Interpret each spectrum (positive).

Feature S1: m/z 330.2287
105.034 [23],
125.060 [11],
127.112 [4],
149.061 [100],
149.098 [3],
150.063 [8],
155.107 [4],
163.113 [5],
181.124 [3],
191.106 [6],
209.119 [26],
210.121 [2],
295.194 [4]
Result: Likely formula C17H28O5 ([M+NH4]+, ion C17H32NO5+). A better scan would help confirm this. Estimated probability 0.76. Observed at 262 s.

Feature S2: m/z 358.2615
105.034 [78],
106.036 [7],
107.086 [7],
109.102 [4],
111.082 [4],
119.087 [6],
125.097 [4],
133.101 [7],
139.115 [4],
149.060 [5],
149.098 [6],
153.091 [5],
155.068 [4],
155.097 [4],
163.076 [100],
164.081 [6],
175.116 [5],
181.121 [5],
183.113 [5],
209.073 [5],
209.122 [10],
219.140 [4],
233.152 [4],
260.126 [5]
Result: Best ion formula, uncertain: C19H36NO5+. A better scan would help confirm this. Estimated probability 0.70. Observed at 262 s.

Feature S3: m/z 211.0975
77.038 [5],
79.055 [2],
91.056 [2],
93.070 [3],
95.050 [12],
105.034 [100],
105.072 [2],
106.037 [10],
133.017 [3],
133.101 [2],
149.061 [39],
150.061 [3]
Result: Likely 2-(2-Hydroxyethoxy)ethyl benzoate, O=C(OCCOCCO)c1ccccc1 (C11H14O4, [M+H]+). Class: Benzene and substituted derivatives. Estimated probability 0.74. Observed at 263 s.
Chance of each structure for C11H14O4 [M+H]+: 0.74 2-(2-Hydroxyethoxy)ethyl benzoate, O=C(OCCOCCO)c1ccccc1; 0.26 something else

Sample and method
Species: Homo sapiens
Mass spectrometer: maXis
Preparation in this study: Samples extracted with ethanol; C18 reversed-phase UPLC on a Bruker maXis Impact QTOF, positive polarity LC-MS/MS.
Material: oral cavity swab
Clinical group: healthy late preterm infant
Method: C18 RP-UPLC maXis Impact positive mode
Repository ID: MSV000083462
